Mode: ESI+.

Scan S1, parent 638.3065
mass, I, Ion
147.0431, 17, 
222.1132, 100, C12H16NO3+
223.1147, 15, 
236.1288, 14, C13H18NO3+
293.1856, 52, C16H25N2O3+
294.1880, 15, 
456.2492, 54, C25H34N3O5+ loss of C9H10O4
457.2456, 32, 
474.2576, 55, 
475.2617, 26, 
Identity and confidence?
Tentatively O=C(CCc1ccc(O)c(O)c1)NCCCCN(CCCNC(=O)CCc1ccc(O)c(O)c1)C(=O)CCc1ccc(O)c(O)c1 (C34H43N3O9, [M+H]+). Estimated probability 0.54. tR 321 s.
Possible structures for C34H43N3O9 [M+H]+ (probability): 54% O=C(CCc1ccc(O)c(O)c1)NCCCCN(CCCNC(=O)CCc1ccc(O)c(O)c1)C(=O)CCc1ccc(O)c(O)c1; 46% something else

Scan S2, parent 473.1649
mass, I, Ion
119.0473, 7, 
147.0439, 100, C9H7O2+
148.0482, 10, 
163.0391, 15, C9H7O3+
173.0569, 5, 
220.0975, 11, 
293.1032, 23, C15H17O6+ loss of C6H12O6
294.1075, 6, 
308.1947, 7, 
470.2195, 6, 
What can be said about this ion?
Ion C21H29O12+, likely [M+H]+ of C21H28O12; structure open. Estimated probability 0.89. tR 278 s.
Possible structures for C21H28O12 [M+H]+ (probability): 7% CC1OC(OCC2OC(O)C(O)C(O)C2O)C(O)C(O)C1OC(=O)C=Cc1ccc(O)cc1 (in silico); 4% CC1OC(OCC2OC(O)C(O)C(O)C2O)C(OC(=O)C=Cc2ccc(O)cc2)C(O)C1O (in silico); 89% something else

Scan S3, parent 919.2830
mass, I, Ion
121.0287, 7, C7H5O2+
139.0387, 5, C7H7O3+
147.0440, 37, C9H7O2+
271.0592, 100, C15H11O5+
272.0637, 14, 
293.1010, 25, C15H17O6+
294.1066, 6, 
301.0689, 16, C16H13O6+
433.1103, 6, C21H21O10+
755.2103, 10, 
Annotation?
Ion C43H51O22+, likely [M+H]+ of C43H50O22; structure open. Estimated probability 0.81. tR 308 s.

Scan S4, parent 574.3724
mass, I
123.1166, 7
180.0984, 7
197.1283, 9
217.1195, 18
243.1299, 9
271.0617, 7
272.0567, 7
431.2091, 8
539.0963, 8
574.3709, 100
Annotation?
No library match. No confident formula. Small ions: 123.1166 C9H15+. tR 320 s.

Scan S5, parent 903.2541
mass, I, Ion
271.0604, 100, C15H11O5+
272.0634, 16, 
283.0611, 2, 
301.0703, 2, 
312.0491, 2, 
433.1126, 18, C21H21O10+
434.1158, 3, 
741.2018, 17, C36H37O17+ loss of C6H10O5
742.2054, 8, 
903.2574, 8, precursor
What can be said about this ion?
Ion C42H47O22+, likely [M]+ of C42H47O22; structure open. Estimated probability 0.92. tR 286 s.
Possible structures (probability): 5% O=C(C=Cc1ccc(O)cc1)OCC1OC(Oc2cc3c(OC4OC(CO)C(O)C(O)C4O)cc(=O)cc-3oc2-c2ccc(O)cc2)C(OC2OC(CO)C(O)C(O)C2O)C(O)C1O as [M+H]+; 5% O=C(C=Cc1ccc(O)cc1)OCC1OC(OC2C(Oc3cc4c(OC5OC(CO)C(O)C(O)C5O)cc(O)cc4[o+]c3-c3ccc(O)cc3)OC(CO)C(O)C2O)C(O)C(O)C1O as [M]+; 90% something else

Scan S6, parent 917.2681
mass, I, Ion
271.0595, 100, C15H11O5+
272.0625, 16, 
301.0705, 45, C16H13O6+
302.0734, 8, 
433.1106, 17, C21H21O10+
434.1177, 4, 
463.1219, 8, C22H23O11+
755.2164, 25, C37H39O17+ loss of C6H10O5
756.2180, 10, 
917.2706, 11, precursor
What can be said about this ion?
Ion C43H49O22+, likely [M]+ of C43H49O22; structure open. Estimated probability 0.86. tR 300 s.
Possible structures for C43H49O22 [M]+ (probability): 27% Pelargonidin 3-(4'''-feruloylrutinoside)-5-glucoside, COc1cc(C=CC(=O)OC2C(C)OC(OCC3OC(Oc4cc5c(OC6OC(CO)C(O)C(O)C6O)cc(O)cc5[o+]c4-c4ccc(O)cc4)C(O)C(O)C3O)C(O)C2O)ccc1O; 73% something else

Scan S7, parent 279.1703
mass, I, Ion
103.0553, 20, 
104.0589, 3, 
107.0538, 3, 
110.0727, 3, 
120.0804, 100, C8H10N+ loss of C7H13NO3
120.9553, 3, 
121.0838, 13, 
132.1030, 5, 
162.1294, 3, 
172.0128, 3, 
What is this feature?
Tentatively H-Ile-Phe, CCC(C)C(N)C(=O)NC(Cc1ccccc1)C(=O)O or a related isomer (C15H22N2O3, [M+H]+). This scan alone may not settle the call. Estimated probability 0.52. tR 281 s.
Possible structures for C15H22N2O3 [M+H]+ (probability): 4% H-Phe-Leu-OH, CC(C)CC(NC(=O)C(N)Cc1ccccc1)C(=O)O; 3% H-Ile-Phe, CCC(C)C(N)C(=O)NC(Cc1ccccc1)C(=O)O; 3% H-Leu-Phe-OH, CC(C)CC(N)C(=O)NC(Cc1ccccc1)C(=O)O; 90% something else

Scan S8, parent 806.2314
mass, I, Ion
147.0433, 100, C9H7O2+
148.0474, 9, 
271.0589, 21, C15H11O5+
293.1020, 25, C15H17O6+
294.1039, 7, 
541.1096, 65, 
542.1151, 24, 
543.1156, 8, 
703.1620, 32, C28H33NO20+•
704.1671, 7, 
Best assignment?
Ion formula probably C33H44NO22+. This scan alone may not settle the call. Estimated probability 0.70. tR 303 s.

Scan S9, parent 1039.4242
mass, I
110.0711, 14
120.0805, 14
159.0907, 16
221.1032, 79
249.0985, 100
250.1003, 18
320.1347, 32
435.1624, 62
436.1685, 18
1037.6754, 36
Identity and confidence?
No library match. No confident formula. Small ions: 120.0805 C8H10N+, 110.0711 C5H8N3+. tR 331 s.

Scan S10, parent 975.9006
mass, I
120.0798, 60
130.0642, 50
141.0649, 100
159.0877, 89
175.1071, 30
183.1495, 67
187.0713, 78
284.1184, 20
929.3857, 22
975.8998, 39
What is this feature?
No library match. No confident formula. Small ions: 130.0642 C9H8N+, 120.0798 C8H10N+. Often a marker: 130.0642 (indole methylene), 120.0798 (phenylalanine immonium); isomers are possible. tR 333 s.

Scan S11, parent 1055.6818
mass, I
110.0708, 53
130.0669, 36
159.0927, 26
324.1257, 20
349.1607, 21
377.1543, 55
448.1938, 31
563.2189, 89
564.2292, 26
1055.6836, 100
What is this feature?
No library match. No confident formula. Small ions: 110.0708 C5H8N3+. Often a marker: 110.0708 (histidine immonium); isomers are possible. tR 335 s.

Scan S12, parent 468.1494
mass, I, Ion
99.0460, 7, 
121.0280, 100, C7H5O2+
122.0315, 12, 
167.0356, 6, 
175.1174, 8, 
271.0601, 24, C15H11O5+ loss of C6H15NO6
327.0157, 15, 
345.0254, 16, 
363.0412, 6, 
381.0432, 6, C16H13O11+ loss of C5H13N
What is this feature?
Ion C21H26NO11+, likely [M+NH4]+ of C21H22O11; structure open. Estimated probability 0.73. tR 274 s.

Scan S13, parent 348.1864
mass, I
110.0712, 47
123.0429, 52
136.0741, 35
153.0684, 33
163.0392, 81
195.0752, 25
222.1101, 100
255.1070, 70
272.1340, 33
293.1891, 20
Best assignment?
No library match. No confident formula. tR 296 s.

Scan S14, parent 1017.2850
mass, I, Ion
147.0439, 61, C9H7O2+
271.0597, 50, C15H11O5+
272.0632, 18, 
293.1024, 65, C15H17O6+
383.0731, 32, 
401.0867, 100, C20H17O9+
402.0875, 17, 
433.1202, 11, 
545.1312, 11, 
563.1348, 17, C33H23O9+
Which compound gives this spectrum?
Ion formula probably C47H53O25+. Estimated probability 0.66. tR 309 s.

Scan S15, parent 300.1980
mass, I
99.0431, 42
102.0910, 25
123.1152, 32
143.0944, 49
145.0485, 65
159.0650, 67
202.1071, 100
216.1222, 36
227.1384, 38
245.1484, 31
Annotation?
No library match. No confident formula. tR 265 s.

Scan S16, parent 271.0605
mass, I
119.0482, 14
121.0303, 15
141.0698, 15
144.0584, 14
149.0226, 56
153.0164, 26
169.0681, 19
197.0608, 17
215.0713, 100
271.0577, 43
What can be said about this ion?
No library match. No confident formula. Precursor loses C2H2O3 to 197.0608. Small ions: 141.0698 C11H9+. tR 270 s.

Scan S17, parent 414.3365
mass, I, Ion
114.0907, 7, C6H12NO+
157.1033, 12, 
159.1170, 10, C12H15+
171.1200, 8, 
253.1954, 18, C19H25+ loss of C8H19NO2
271.2044, 17, C19H27O+ loss of C8H17NO
272.2115, 7, 
396.3250, 33, C27H42NO+ loss of H2O
397.3267, 7, 
414.3365, 100, precursor
Annotation?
Ion formula C27H44NO2+; adduct and structure open. This scan alone may not settle the call. Estimated probability 0.98. tR 339 s.
Possible structures for C27H43NO2 [M+H]+ (probability): 18% Solasodine, CC1CCC2(NC1)OC1CC3C4CC=C5CC(O)CCC5(C)C4CCC3(C)C1C2C; 7% CC1CCNC2(C1)OC1CC3C4CC=C5CC(O)CCC5(C)C4CCC3(C)C1C2C; 5% Rubijervine, CC1CCC2C(C)C3C(CC4C5CC=C6CC(O)CCC6(C)C5CC(O)C43C)N2C1; 3% CCC1CCC2(CC3C(CC4C5CC=C6CC(O)CCC6(C)C5CCC34C)O2)NC1; 67% something else

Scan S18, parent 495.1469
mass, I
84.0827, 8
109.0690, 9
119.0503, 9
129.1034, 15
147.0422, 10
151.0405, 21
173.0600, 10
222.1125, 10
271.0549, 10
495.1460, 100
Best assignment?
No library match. No confident formula. tR 278 s.

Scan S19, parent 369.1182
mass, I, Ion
111.0416, 6, 
117.0341, 24, C8H5O+
145.0278, 77, C9H5O2+
147.0474, 7, 
153.0152, 7, 
177.0542, 100, C10H9O3+ loss of C7H12O6
178.0566, 10, 
179.0569, 6, 
196.1330, 6, 
203.0827, 6, 
Best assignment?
Tentatively 3-O-Feruloylquinic acid, COc1cc(C=CC(=O)OC2CC(O)(C(=O)O)CC(O)C2O)ccc1O (C17H20O9, [M+H]+). Estimated probability 0.58. tR 282 s.
Possible structures for C17H20O9 [M+H]+ (probability): 58% 3-O-Feruloylquinic acid, COc1cc(C=CC(=O)OC2CC(O)(C(=O)O)CC(O)C2O)ccc1O; 8% 4-Feruloylquinic acid, COc1cc(C=CC(=O)OC2C(O)CC(O)(C(=O)O)CC2O)ccc1O; 5% COc1cc(C=CC(=O)OC2CC(O)(OC=O)CC(O)C2O)ccc1O; 5% COc1cc(C=CC(=O)OC2CCC(O)(O)C(O)(C(=O)O)C2)ccc1O; 24% something else

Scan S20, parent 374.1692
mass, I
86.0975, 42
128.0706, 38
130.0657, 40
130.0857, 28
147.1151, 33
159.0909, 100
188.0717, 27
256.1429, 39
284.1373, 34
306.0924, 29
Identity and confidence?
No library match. No confident formula. Small ions: 159.0909 C10H11N2+, 130.0657 C9H8N+. Often a marker: 159.0909 (tryptophan immonium), 130.0657 (indole methylene); isomers are possible. tR 294 s.

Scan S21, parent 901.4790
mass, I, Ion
147.0431, 68, C9H7O2+
213.0903, 7, C14H13O2+
231.1031, 4, 
253.1937, 8, C19H25+
287.0549, 100, C15H11O6+
288.0594, 10, 
293.1019, 67, C15H17O6+
294.1068, 8, 
383.3299, 5, C27H43O+
449.1086, 5, C21H21O11+
Identity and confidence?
Tentatively CC(CCC1(O)OC2CC3C4CC=C5CC(OC6OC(CO)C(OC7OC(CO)C(O)C(O)C7O)C(O)C6O)CCC5(C)C4CCC3(C)C2C1C)COC1OC(CO)C(O)C(O)C1O or a related isomer (C45H74O19, [M+H-H2O]+). This scan alone may not settle the call. Estimated probability 0.51. tR 341 s.
Possible structures for C45H74O19 [M+H-H2O]+ (probability): 4% CC(CCC1(O)OC2CC3C4CC=C5CC(OC6OC(CO)C(O)C(O)C6OC6OC(CO)C(O)C(O)C6O)CCC5(C)C4CCC3(C)C2C1C)COC1OC(CO)C(O)C(O)C1O; 4% Melongoside O, CC(CCC1(O)OC2CC3C4CC=C5CC(OC6OC(CO)C(O)C(OC7OC(CO)C(O)C(O)C7O)C6O)CCC5(C)C4CCC3(C)C2C1C)COC1OC(CO)C(O)C(O)C1O; 3% CC(CCC1(O)OC2CC3C4CC=C5CC(OC6OC(CO)C(OC7OC(CO)C(O)C(O)C7O)C(O)C6O)CCC5(C)C4CCC3(C)C2C1C)COC1OC(CO)C(O)C(O)C1O; 89% something else

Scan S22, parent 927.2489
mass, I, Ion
271.0594, 100, C15H11O5+
272.0627, 27, 
273.0644, 13, 
433.1097, 11, C19H22NaO10+
487.0303, 11, 
726.2032, 14, 
747.1923, 15, C36H36NaO16+ loss of C6H12O6
781.1623, 11, C35H34NaO19+ loss of C7H14O3
909.2407, 16, C42H46NaO21+ loss of H2O
927.2537, 56, precursor
What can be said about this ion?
Ion formula probably C42H48NaO22+. This ion alone may not settle the call. Estimated probability 0.64. tR 302 s.

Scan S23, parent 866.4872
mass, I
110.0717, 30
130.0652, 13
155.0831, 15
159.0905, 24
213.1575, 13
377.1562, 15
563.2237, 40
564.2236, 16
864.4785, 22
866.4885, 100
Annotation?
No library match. No confident formula. Small ions: 130.0652 C9H8N+. Often a marker: 130.0652 (indole methylene); isomers are possible. tR 325 s.

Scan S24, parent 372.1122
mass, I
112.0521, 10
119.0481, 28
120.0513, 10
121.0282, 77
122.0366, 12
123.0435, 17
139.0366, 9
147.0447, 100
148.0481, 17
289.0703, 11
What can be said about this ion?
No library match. No confident formula. tR 305 s.

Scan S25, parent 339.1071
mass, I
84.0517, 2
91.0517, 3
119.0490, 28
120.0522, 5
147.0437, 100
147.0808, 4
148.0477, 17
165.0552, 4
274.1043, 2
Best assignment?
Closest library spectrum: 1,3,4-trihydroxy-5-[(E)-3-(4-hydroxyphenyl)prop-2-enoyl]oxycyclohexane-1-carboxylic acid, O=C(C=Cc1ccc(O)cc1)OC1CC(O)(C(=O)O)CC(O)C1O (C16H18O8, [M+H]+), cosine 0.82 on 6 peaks; too weak to name it. No confident formula. tR 272 s.

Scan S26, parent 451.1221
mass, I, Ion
119.0486, 9, C8H7O+
121.0283, 89, C7H5O2+
122.0309, 9, 
127.0394, 5, C6H7O3+
147.0431, 100, C9H7O2+
148.0461, 10, 
271.0598, 35, C15H11O5+ loss of C6H12O6
272.0627, 6, 
289.0691, 33, C15H13O6+ loss of C6H10O5
293.1002, 9, C15H17O6+ loss of C6H6O5
Which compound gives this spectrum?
Ion C21H23O11+, likely [M+H]+ of C21H22O11; structure open. Estimated probability 0.77. tR 305 s.

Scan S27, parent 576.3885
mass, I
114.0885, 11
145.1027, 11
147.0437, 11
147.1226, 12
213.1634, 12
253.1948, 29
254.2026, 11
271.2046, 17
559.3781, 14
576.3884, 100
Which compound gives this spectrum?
Ion formula probably C33H54NO7+. This scan alone may not settle the call. tR 339 s.

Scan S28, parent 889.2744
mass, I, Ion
139.0382, 7, C7H7O3+
147.0439, 100, C9H7O2+
148.0473, 9, 
213.0914, 7, C14H13O2+
257.0803, 7, C15H13O4+
271.0601, 22, C15H11O5+
273.0748, 13, C15H13O5+
293.1016, 82, C15H17O6+
294.1047, 12, 
433.1098, 8, 
What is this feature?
Ion formula probably C42H49O21+. This ion alone may not settle the call. Estimated probability 0.51. tR 321 s.

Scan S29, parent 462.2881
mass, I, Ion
102.0544, 12, C4H8NO2+
104.0532, 42, C4H10NS+
109.0996, 23, 
119.0860, 16, C9H11+
133.0311, 56, C5H9O2S+
150.0578, 100, C5H12NO2S+
152.0627, 13, 
155.1050, 20, 
173.1146, 15, 
277.2141, 12, 
What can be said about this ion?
Ion formula probably C23H44NO6S+. This scan alone may not settle the call. Estimated probability 0.77. tR 336 s.

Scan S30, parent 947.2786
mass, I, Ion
271.0580, 4, 
301.0696, 100, C16H13O6+
302.0731, 19, 
303.0752, 2, 
463.1207, 15, C22H23O11+
464.1250, 4, 
785.2261, 14, C38H41O18+ loss of C6H10O5
786.2253, 9, 
787.2371, 2, 
947.2764, 10, precursor
Which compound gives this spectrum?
Tentatively COc1cc(C=CC(=O)OC2C(C)OC(OCC3OC(Oc4cc5c(OC6OC(CO)C(O)C(O)C6O)cc(O)cc5[o+]c4-c4ccc(O)c(OC)c4)C(O)C(O)C3O)C(O)C2O)ccc1O or a related isomer (C44H51O23, [M]+). Class: Flavonoids. Estimated probability 0.53. tR 304 s.
Possible structures for C44H51O23 [M]+ (probability): 16% COc1cc(C=CC(=O)OC2C(C)OC(OCC3OC(Oc4cc5c(OC6OC(CO)C(O)C(O)C6O)cc(O)cc5[o+]c4-c4ccc(O)c(OC)c4)C(O)C(O)C3O)C(O)C2O)ccc1O; 84% something else

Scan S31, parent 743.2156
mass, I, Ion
121.0276, 42, C7H5O2+
147.0437, 100, C9H7O2+
148.0468, 12, 
213.0882, 7, 
271.0592, 80, C15H11O5+
272.0630, 12, 
289.0693, 46, C15H13O6+
290.0714, 10, 
293.1005, 47, C15H17O6+
294.1034, 9, 
Which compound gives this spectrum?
Ion C36H39O17+, likely [M+H]+ of C36H38O17; structure open. Estimated probability 0.86. tR 305 s.

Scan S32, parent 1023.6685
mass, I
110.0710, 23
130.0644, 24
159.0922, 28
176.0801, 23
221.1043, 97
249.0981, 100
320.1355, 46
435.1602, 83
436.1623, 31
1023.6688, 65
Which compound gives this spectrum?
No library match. No confident formula. Small ions: 130.0644 C9H8N+, 110.0710 C5H8N3+. Often a marker: 130.0644 (indole methylene), 110.0710 (histidine immonium); isomers are possible. tR 338 s.

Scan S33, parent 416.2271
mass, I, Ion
116.0700, 14, C5H10NO2+
120.0865, 12, 
123.1155, 24, 
136.0800, 13, 
145.0521, 25, C9H7NO+•
173.1245, 18, 
202.1063, 100, C9H16NO4+
203.1093, 15, 
327.0820, 11, 
416.2247, 12, precursor
Which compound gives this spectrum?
Ion C20H34NO8+, likely [M+H]+ of C20H33NO8; structure open. This scan alone may not settle the call. Estimated probability 0.92. tR 279 s.
Possible structures for C20H33NO8 [M+H]+ (probability): 16% COC(=O)CCC(=O)OCCN1C(C)(C)CC(OC(=O)CCC(=O)O)CC1(C)C (in silico); 84% something else

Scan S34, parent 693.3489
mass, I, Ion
163.0387, 11, C9H7O3+ caffeoyl acylium
220.0967, 7, C12H14NO3+
222.1126, 59, C12H16NO3+
223.1152, 11, 
293.1858, 85, C16H25N2O3+ (piece *CCCCNCCCNC(=O)CCc1ccc(O)c(O)c1)
294.1888, 14, 
513.3082, 5, 
531.3171, 32, C28H43N4O6+ loss of C9H6O3
532.3212, 10, 
693.3471, 100, precursor
Best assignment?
[M+H]+ of C37H48N4O9, probably O=C(C=Cc1ccc(O)c(O)c1)NCCCN(CCCCNCCCNC(=O)CCc1ccc(O)c(O)c1)C(=O)CCc1ccc(O)c(O)c1. Estimated probability 0.73. tR 297 s.
Possible structures for C37H48N4O9 [M+H]+ (probability): 73% O=C(C=Cc1ccc(O)c(O)c1)NCCCN(CCCCNCCCNC(=O)CCc1ccc(O)c(O)c1)C(=O)CCc1ccc(O)c(O)c1; 27% something else

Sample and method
Sample origin: Solanum tuberosum
Mass spectrometer: maXis Impact
Preparation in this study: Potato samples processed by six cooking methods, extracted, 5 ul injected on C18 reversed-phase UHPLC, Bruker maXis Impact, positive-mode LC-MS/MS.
Sample metadata: flesh color: Red; treatment: raw (unprocessed); material: potato tuber; method: C18 reversed-phase, positive polarity, maXis Impact; strain: Mountain Rose
Dataset: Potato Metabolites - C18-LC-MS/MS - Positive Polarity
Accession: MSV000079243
